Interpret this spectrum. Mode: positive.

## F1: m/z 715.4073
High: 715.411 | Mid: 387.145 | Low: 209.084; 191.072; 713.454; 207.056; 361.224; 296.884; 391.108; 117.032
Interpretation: Tentative composition C31H64NaO16+. This ion alone may not settle the call. Elutes at 189 s.

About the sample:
Source: Citrus sinensis
Instrument: maXis 4G
Material: leaf
Extract: ethanol (100%)
Data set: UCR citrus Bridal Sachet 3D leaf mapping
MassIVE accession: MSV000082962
